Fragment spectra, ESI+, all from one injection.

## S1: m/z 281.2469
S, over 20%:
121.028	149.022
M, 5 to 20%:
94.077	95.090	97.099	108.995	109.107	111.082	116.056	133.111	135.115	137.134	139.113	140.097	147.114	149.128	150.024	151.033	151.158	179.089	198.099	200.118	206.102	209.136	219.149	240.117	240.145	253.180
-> Small ions: 137.134 C10H17+, 111.082 C7H11O+. RT 880 s.

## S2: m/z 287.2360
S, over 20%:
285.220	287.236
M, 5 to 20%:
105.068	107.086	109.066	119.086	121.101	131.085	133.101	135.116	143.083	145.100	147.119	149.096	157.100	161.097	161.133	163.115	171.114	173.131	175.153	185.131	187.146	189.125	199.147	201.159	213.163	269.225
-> Ion formula C20H31O+; adduct and structure open. RT 656 s.
Assigned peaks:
287.236 precursor
269.225 C20H29+ (loss of H2O)
213.163 C16H21+ (loss of C4H10O)
199.147 C15H19+ (loss of C5H12O)
189.125 C13H17O+ (loss of C7H14)
185.131 C14H17+ (loss of C6H14O)
173.131 C13H17+ (loss of C7H14O)
161.133 C12H17+ (loss of C8H14O)
161.097 C11H13O+ (loss of C9H18)
157.100 C12H13+ (loss of C8H18O)
149.096 C10H13O+ (loss of C10H18)
147.119 C11H15+ (loss of C9H16O)
145.100 C11H13+ (loss of C9H18O)
135.116 C10H15+ (loss of C10H16O)
133.101 C10H13+ (loss of C10H18O)
131.085 C10H11+ (loss of C10H20O)
121.101 C9H13+ (loss of C11H18O)
119.086 C9H11+ (loss of C11H20O)
109.066 C7H9O+ (loss of C13H22)
107.086 C8H11+ (loss of C12H20O)
105.068 C8H9+ (loss of C12H22O)

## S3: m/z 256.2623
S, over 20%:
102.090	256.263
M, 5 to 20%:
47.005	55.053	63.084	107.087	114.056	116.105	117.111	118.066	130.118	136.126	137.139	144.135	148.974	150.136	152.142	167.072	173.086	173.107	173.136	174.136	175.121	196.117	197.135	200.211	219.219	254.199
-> Small ions: 55.053 C4H7+. RT 653 s.

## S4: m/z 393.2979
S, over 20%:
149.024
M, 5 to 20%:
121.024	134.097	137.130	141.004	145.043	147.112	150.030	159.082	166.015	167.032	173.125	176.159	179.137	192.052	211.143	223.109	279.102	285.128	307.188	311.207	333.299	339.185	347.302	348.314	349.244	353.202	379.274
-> Ion formula probably C22H42NaO4+. A better scan would help confirm this. RT 660 s.

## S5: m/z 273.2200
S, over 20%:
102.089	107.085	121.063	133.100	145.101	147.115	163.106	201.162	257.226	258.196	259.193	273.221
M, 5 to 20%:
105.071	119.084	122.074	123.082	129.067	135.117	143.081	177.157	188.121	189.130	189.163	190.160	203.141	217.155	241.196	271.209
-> Ion formula probably C19H29O+. RT 656 s.
Assigned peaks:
273.221 precursor
241.196 C18H25+ (loss of CH4O)
203.141 C14H19O+ (loss of C5H10)
201.162 C15H21+ (loss of C4H8O)
189.163 C14H21+ (loss of C5H8O)
189.130 C13H17O+ (loss of C6H12)
147.115 C11H15+ (loss of C8H14O)
145.101 C11H13+ (loss of C8H16O)
135.117 C10H15+ (loss of C9H14O)
133.100 C10H13+ (loss of C9H16O)
123.082 C8H11O+ (loss of C11H18)
121.063 C8H9O+ (loss of C11H20)
119.084 C9H11+ (loss of C10H18O)
107.085 C8H11+ (loss of C11H18O)
105.071 C8H9+ (loss of C11H20O)

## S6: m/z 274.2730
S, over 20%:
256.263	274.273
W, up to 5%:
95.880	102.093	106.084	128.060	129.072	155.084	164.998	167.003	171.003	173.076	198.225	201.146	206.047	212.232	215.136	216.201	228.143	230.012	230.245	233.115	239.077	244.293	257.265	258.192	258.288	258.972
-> Ion formula probably C16H36NO2+. RT 839 s.

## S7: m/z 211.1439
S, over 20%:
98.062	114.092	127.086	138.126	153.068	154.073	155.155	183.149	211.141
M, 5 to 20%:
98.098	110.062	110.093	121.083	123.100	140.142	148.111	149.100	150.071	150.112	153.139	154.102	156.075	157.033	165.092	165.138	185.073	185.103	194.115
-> Losses from the precursor: CO to 183.149. Small ions: 155.155 C9H19N2+, 140.142 C9H18N+, 98.098 C6H12N+, 98.062 C5H8NO+. RT 810 s.

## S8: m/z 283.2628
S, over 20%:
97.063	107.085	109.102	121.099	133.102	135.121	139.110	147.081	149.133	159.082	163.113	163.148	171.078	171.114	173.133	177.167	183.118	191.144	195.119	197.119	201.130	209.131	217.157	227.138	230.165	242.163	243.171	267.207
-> Ion formula probably C18H35O2+. Some main peaks are unassigned, so the spectrum may be mixed. RT 650 s.

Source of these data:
Acquired on: maXis
Run type: blank
Dataset: Cave Bacteria Metabolic Profiling
Tags: Cave Bacteria
Accession: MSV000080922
